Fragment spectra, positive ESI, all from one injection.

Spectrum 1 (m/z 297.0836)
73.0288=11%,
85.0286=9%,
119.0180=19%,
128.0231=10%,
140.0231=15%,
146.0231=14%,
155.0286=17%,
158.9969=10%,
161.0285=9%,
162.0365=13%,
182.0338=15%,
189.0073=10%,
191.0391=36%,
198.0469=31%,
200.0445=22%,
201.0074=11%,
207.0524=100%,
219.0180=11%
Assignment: Low-mass fragments fit 85.0286 C4H5O2+, 73.0288 C3H5O2+. No formula scored well. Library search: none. Retention time: 1.3 min.

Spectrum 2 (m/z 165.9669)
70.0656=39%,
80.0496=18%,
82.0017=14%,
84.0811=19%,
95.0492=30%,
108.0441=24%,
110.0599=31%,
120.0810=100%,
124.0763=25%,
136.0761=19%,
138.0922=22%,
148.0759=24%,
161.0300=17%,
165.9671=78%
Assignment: No formula scored well. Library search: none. Retention time: 1.1 min.

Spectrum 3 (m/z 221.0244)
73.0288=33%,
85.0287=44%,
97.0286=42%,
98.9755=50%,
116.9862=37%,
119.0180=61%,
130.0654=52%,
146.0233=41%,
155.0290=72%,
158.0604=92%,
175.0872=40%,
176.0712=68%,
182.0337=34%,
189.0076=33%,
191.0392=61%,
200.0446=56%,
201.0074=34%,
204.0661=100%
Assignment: Low-mass fragments fit 97.0286 C5H5O2+, 85.0287 C4H5O2+, 73.0288 C3H5O2+. No formula scored well. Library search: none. Retention time: 1.3 min.

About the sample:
Organism or sample type: Solanum lycopersicum
Instrument: Q Exactive
Material: Endocarp
Method: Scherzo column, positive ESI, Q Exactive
Extract: methanol-water (1:1)
Dataset: Tomato Endophyte Positive Mode
Tags: Tomato, Endophyte
